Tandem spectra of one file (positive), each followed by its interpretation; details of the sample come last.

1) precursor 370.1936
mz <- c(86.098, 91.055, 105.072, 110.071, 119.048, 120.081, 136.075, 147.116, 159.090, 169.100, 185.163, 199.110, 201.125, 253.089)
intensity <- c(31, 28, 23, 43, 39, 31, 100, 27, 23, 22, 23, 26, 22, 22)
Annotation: Fragments with one fitting formula: 169.100 C13H13+, 147.116 C11H15+, 136.075 C8H10NO+, 120.081 C8H10N+, 110.071 C5H8N3+. Observed at 1.9 min.

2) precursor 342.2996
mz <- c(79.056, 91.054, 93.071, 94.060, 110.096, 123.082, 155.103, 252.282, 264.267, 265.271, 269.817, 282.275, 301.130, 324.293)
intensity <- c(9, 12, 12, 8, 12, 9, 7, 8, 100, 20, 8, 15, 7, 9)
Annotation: Ion formula C20H40NO3+; adduct and structure open. Observed at 4.0 min.

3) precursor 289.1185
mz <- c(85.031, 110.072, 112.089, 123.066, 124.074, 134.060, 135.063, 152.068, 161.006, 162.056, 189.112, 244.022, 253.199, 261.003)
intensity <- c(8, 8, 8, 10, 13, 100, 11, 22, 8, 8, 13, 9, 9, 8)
annotation <- c(NA, NA, NA, NA, NA, "C8H8NO+", NA, NA, NA, NA, NA, NA, NA, NA)
Annotation: Likely formula C15H16N2O4 ([M+H]+, ion C15H17N2O4+). A better scan would help confirm this. Estimated probability 0.74. Observed at 1.7 min.

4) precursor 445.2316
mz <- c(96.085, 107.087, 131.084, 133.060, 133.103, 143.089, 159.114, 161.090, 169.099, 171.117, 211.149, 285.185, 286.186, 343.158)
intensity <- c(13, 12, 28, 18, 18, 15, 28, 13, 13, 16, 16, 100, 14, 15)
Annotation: Tentative composition C24H33N2O6+. Observed at 2.4 min.

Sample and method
Organism: Mus musculus
Mass spectrometer: impact
Study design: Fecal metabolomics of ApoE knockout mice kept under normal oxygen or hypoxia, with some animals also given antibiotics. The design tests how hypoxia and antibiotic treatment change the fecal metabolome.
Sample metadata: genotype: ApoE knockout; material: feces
Study: ApoE-Knockout Mice Hypoxia Antibiotics
